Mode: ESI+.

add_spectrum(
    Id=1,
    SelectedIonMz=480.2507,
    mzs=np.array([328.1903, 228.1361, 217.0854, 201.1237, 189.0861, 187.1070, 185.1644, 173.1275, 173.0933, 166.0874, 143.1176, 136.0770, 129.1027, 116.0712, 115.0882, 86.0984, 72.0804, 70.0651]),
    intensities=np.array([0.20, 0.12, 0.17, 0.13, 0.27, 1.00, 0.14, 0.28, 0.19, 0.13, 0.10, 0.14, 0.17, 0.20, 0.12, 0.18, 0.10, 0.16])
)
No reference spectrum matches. No formula scored well. Low-mass fragments fit 129.1027 C6H13N2O+, 116.0712 C5H10NO2+, 72.0804 C4H10N+, 70.0651 C4H8N+. Commonly read as 70.0651 (proline immonium), though other structures fit. Retention time: 181 s.

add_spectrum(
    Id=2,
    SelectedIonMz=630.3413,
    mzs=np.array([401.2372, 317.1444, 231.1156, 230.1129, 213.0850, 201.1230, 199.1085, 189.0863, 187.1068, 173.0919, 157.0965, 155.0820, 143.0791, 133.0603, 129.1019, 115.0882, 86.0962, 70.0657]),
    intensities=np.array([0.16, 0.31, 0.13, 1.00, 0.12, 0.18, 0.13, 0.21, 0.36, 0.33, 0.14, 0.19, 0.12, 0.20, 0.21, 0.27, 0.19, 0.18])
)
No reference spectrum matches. No formula scored well. Low-mass fragments fit 173.0919 C7H13N2O3+, 155.0820 C7H11N2O2+, 86.0962 C5H12N+, 70.0657 C4H8N+. Commonly read as 86.0962 (leucine or isoleucine immonium), 70.0657 (proline immonium), though other structures fit. Retention time: 183 s.

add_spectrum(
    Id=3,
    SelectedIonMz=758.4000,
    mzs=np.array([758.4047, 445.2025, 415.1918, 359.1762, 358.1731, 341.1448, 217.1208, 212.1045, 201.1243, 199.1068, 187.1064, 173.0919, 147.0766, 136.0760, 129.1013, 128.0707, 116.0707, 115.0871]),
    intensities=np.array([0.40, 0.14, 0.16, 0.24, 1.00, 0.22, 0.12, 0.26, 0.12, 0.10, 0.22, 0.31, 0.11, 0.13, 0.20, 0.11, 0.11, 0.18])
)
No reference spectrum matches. No formula scored well. Low-mass fragments fit 173.0919 C7H13N2O3+, 147.0766 C5H11N2O3+, 136.0760 C8H10NO+, 128.0707 C6H10NO2+, 116.0707 C5H10NO2+, 115.0871 C5H11N2O+. Retention time: 183 s.

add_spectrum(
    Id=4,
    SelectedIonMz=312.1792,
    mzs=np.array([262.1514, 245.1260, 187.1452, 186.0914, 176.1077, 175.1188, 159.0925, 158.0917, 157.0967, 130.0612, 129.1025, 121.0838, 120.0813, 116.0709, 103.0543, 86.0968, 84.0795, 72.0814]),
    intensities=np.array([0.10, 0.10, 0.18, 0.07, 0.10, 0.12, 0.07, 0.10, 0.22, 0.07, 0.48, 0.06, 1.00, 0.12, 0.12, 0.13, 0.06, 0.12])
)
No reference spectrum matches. No formula scored well. Low-mass fragments fit 159.0925 C10H11N2+, 129.1025 C6H13N2O+, 120.0813 C8H10N+, 116.0709 C5H10NO2+, 103.0543 C8H7+, 86.0968 C5H12N+, 72.0814 C4H10N+. Commonly read as 120.0813 (phenylalanine immonium), though other structures fit. Retention time: 169 s.

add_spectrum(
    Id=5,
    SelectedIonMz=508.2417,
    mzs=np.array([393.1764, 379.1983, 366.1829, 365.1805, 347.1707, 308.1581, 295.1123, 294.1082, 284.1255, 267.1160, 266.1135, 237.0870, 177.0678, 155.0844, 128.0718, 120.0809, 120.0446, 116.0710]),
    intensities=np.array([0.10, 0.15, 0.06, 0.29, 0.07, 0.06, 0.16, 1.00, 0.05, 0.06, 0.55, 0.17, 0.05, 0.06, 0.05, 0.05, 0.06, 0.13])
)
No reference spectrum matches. No formula scored well. Precursor loses C5H7NO3 to 379.1983. Low-mass fragments fit 120.0809 C8H10N+, 116.0710 C5H10NO2+. Retention time: 180 s.

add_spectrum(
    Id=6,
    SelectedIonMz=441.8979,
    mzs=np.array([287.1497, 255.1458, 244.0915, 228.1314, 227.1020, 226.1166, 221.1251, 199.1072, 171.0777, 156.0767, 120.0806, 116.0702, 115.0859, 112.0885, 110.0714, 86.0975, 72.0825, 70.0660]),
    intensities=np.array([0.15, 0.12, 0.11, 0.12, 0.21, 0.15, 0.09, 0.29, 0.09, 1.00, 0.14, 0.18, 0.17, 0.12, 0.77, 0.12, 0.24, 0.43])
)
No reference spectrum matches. No formula scored well. Low-mass fragments fit 156.0767 C6H10N3O2+, 120.0806 C8H10N+, 116.0702 C5H10NO2+, 110.0714 C5H8N3+. Commonly read as 110.0714 (histidine immonium), though other structures fit. Retention time: 172 s.

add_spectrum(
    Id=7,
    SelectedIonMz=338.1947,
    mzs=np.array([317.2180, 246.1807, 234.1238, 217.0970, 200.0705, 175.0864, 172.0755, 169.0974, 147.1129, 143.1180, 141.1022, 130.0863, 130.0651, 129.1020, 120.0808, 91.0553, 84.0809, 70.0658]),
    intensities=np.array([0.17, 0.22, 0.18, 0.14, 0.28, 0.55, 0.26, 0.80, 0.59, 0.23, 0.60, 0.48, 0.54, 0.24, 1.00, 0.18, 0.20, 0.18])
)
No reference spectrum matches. No formula scored well. Low-mass fragments fit 147.1129 C6H15N2O2+, 143.1180 C7H15N2O+, 141.1022 C7H13N2O+, 130.0863 C6H12NO2+, 130.0651 C9H8N+, 120.0808 C8H10N+, 84.0809 C5H10N+, 70.0658 C4H8N+. Commonly read as 130.0651 (indole methylene), 120.0808 (phenylalanine immonium), 84.0809 (lysine or pipecolate immonium), though other structures fit. Retention time: 171 s.

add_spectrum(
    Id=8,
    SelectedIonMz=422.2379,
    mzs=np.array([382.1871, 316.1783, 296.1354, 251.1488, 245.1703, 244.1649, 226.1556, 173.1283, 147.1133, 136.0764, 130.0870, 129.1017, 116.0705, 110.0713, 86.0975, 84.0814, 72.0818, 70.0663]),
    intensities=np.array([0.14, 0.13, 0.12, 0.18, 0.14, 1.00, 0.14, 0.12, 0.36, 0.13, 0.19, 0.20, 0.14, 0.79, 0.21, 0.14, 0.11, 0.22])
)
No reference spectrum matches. No formula scored well. Low-mass fragments fit 147.1133 C6H15N2O2+, 136.0764 C8H10NO+, 130.0870 C6H12NO2+, 116.0705 C5H10NO2+, 110.0713 C5H8N3+, 84.0814 C5H10N+. Commonly read as 110.0713 (histidine immonium), though other structures fit. Retention time: 177 s.

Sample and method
Source: Acinonyx jubatus
Instrument: maXis
Preparation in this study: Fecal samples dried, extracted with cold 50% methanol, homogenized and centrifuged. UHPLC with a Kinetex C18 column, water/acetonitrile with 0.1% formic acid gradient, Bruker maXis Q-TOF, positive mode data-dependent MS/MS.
Extract: 50% methanol
Material: feces
Treatment: diet transition phase 2
Method: C18 UHPLC, maXis Q-TOF, positive mode
Study: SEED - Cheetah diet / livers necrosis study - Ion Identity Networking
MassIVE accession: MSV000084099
